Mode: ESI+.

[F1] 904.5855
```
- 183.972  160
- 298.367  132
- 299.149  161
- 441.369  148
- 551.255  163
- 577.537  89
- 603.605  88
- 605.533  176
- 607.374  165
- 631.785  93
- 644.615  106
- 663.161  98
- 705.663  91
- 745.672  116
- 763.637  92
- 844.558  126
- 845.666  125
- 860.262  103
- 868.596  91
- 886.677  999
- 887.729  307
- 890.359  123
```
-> Best ion formula, uncertain: C47H87NO13P+. Some main peaks are unassigned, so the spectrum may be mixed. tR 30.7 min.

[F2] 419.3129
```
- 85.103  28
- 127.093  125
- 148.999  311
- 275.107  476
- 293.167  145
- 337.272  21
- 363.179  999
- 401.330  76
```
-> The ion is C26H43O4+. A better scan would help confirm this. Some main peaks are unassigned, so the spectrum may be mixed. tR 30.6 min.

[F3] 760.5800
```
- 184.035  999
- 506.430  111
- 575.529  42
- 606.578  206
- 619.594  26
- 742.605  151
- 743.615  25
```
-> Likely the lipid PC 34:1 (C42H82NO8P, [M+H]+). Confidence 0.75. tR 30.6 min.
Annotated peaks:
- 184.035: C8H8O5+•
- 506.430: C28H61NO4P+
- 606.578: C39H76NO3+

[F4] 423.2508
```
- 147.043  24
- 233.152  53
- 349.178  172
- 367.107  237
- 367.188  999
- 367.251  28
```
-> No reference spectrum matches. Ranked ion formulas (unconfirmed): C27H35O4+ 0.71. Under C27H35O4+: peaks explained: 367.188 C23H27O4+, 349.178 C23H25O3+, 233.152 C15H21O2+. Neutral losses: C4H8 to 367.188. tR 31.5 min.

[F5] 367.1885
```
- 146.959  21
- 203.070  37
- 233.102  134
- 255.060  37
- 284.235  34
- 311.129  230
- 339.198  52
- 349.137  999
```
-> The ion is C23H27O4+. A better scan would help confirm this. Some main peaks are unassigned, so the spectrum may be mixed. tR 31.3 min.

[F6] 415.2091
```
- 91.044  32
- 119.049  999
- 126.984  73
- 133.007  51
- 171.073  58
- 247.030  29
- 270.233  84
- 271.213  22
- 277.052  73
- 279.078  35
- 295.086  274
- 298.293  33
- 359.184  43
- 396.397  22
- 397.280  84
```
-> Best ion formula, uncertain: C24H31O6+. Confidence 0.57. tR 31.1 min.
Structure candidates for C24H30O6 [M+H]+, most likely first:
- Cc1cccc(C(=O)OOC(C)(C)CCC(C)(C)OOC(=O)c2cccc(C)c2)c1: 0.14
- not listed: 0.86
Annotated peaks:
- 119.049: C8H7O+
- 359.184: C21H27O5+

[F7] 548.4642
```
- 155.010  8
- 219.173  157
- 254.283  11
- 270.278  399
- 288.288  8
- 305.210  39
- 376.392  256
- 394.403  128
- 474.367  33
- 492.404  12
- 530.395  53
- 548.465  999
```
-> Best ion formula, uncertain: C34H62NO4+. A better scan would help confirm this. Confidence 0.77. tR 31.1 min.
Annotated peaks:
- 219.173: C15H23O+
- 270.278: C17H36NO+
- 305.210: C19H29O3+
- 376.392: C26H50N+
- 394.403: C26H52NO+
- 548.465: precursor

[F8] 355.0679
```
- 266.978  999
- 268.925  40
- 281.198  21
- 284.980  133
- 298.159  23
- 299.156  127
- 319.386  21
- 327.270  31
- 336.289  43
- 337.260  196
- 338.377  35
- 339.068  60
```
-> Reads as siloxane background ion. A better scan would help confirm this. Confidence 0.93. tR 31.0 min.

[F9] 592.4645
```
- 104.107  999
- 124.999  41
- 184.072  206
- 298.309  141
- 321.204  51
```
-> Ion C32H67NO6P+, likely [M+H]+ of C32H66NO6P; structure open. Class: Glycerophospholipids. Confidence 0.98. tR 31.3 min.
Annotated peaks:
- 104.107: C5H14NO+
- 124.999: C2H6O4P+
- 184.072: C5H15NO4P+
- 298.309: C19H40NO+

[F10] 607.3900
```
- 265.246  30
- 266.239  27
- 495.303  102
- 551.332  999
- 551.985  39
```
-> Best ion formula, uncertain: C38H56O4P+. A better scan would help confirm this. tR 31.1 min.

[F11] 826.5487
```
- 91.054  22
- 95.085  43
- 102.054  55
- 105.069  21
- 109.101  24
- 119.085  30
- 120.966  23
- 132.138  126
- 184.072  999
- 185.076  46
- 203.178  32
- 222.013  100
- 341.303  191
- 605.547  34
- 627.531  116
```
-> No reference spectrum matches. No confident formula. Fragments with one fitting formula: 132.138 C7H18NO+, 102.054 C4H8NO2+. tR 31.0 min.

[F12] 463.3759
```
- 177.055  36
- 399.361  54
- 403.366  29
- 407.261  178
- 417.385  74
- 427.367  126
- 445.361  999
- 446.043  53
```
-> The ion is C29H51O4+. A better scan would help confirm this. tR 31.2 min.

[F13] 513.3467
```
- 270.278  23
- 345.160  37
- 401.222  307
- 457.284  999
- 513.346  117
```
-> Best ion formula, uncertain: C32H50O3P+. Confidence 0.72. tR 31.7 min.
Structure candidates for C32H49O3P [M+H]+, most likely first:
- CC(C)COp1oc2c(C(C)(C)C)cc(C(C)(C)C)cc2c2cc(C(C)(C)C)cc(C(C)(C)C)c2o1: 0.12
- CCCCOp1oc2c(C(C)(C)C)cc(C(C)(C)C)cc2c2cc(C(C)(C)C)cc(C(C)(C)C)c2o1 (in silico): 0.08
- CC(C)COp1oc2c(CC(C)C)cc(CC(C)C)cc2c2cc(CC(C)C)cc(CC(C)C)c2o1: 0.04
- not listed: 0.76
Annotated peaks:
- 401.222: C24H34O3P+
- 457.284: C28H42O3P+
- 513.346: precursor

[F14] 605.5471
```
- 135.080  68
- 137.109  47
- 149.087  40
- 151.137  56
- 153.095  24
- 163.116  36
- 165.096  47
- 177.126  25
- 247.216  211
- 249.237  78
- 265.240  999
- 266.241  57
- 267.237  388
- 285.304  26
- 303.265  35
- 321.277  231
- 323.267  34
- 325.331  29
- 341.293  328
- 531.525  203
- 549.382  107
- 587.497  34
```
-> The ion is C39H73O4+. A better scan would help confirm this. tR 30.5 min.

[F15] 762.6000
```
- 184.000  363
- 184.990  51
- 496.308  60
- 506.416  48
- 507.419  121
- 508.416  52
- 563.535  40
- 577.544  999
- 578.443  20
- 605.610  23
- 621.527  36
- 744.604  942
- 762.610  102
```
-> Best ion formula, uncertain: C42H85NO8P+. A better scan would help confirm this. Confidence 0.72. tR 31.6 min.
Annotated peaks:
- 184.000: C3H7NO6P+
- 563.535: C37H71O3+

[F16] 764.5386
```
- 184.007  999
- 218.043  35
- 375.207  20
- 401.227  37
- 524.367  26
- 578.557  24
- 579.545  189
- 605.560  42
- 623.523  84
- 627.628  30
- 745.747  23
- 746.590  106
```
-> Likely the lipid PS 34:0 (C40H78NO10P, [M+H]+). A better scan would help confirm this. Confidence 0.75. tR 31.0 min.
Annotated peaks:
- 623.523: C38H71O6+

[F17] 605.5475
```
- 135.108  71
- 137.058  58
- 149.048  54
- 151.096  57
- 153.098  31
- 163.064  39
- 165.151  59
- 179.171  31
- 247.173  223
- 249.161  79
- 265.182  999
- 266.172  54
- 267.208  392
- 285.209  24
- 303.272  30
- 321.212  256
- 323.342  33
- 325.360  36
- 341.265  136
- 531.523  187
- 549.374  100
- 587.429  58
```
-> The ion is C39H73O4+. A better scan would help confirm this. tR 31.6 min.

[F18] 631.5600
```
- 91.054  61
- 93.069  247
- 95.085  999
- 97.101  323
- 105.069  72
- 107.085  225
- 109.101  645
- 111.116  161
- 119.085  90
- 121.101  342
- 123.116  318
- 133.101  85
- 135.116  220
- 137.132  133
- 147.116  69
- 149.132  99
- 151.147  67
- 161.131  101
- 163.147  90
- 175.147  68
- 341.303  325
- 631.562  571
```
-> Ion C41H75O4+, likely [M+H-H2O]+ of C41H76O5; structure open. Class: Glycerolipids. Confidence 0.89. tR 30.8 min.
Annotated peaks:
- 91.054: C7H7+
- 93.069: C7H9+
- 95.085: C7H11+
- 97.101: C7H13+
- 105.069: C8H9+
- 107.085: C8H11+
- 109.101: C8H13+
- 111.116: C8H15+
- 119.085: C9H11+
- 121.101: C9H13+
- 123.116: C9H15+
- 133.101: C10H13+
- 135.116: C10H15+
- 137.132: C10H17+
- 147.116: C11H15+
- 149.132: C11H17+
- 151.147: C11H19+
- 161.131: C12H17+
- 163.147: C12H19+
- 175.147: C13H19+
- 341.303: C21H41O3+
- 631.562: precursor

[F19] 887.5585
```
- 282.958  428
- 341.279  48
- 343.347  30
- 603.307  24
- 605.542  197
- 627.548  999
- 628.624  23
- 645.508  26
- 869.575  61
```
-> A weak lead: PI 38:4, C47H83O13P, [M+H]+. A better scan would help confirm this. Confidence 0.69. tR 30.6 min.
Annotated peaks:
- 627.548: C45H71O+

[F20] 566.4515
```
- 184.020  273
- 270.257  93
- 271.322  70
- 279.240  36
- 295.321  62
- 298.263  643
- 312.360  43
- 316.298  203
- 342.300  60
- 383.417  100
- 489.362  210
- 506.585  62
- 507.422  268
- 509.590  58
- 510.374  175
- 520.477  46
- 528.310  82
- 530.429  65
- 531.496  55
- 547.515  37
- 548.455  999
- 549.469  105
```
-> The ion is C30H65NO6P+. A better scan would help confirm this. tR 31.4 min.

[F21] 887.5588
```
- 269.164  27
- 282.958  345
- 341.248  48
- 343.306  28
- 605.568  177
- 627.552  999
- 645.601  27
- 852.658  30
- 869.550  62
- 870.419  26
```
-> A weak lead: PI 38:4, C47H83O13P, [M+H]+. A better scan would help confirm this. Confidence 0.68. tR 31.7 min.
Annotated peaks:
- 627.552: C38H75O6+
- 869.550: C47H82O12P+

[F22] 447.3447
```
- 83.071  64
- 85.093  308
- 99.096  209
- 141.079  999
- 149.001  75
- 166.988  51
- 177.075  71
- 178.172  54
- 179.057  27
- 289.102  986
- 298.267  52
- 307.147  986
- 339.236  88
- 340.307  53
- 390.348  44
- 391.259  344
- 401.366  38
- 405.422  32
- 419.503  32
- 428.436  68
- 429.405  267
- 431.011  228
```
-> Best ion formula, uncertain: C28H47O4+. A better scan would help confirm this. Some main peaks are unassigned, so the spectrum may be mixed. tR 31.4 min.

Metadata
Sample origin: Homo sapiens
MS platform: LTQ Orbitrap Velos
Preparation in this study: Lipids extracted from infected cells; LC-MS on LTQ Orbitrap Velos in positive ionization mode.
Treatment: icSARS-CoV infection
Strain: 2B4
Time: 0 h post-infection
Method: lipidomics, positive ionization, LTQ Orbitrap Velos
Dose: MOI 5
Material: cells
Study: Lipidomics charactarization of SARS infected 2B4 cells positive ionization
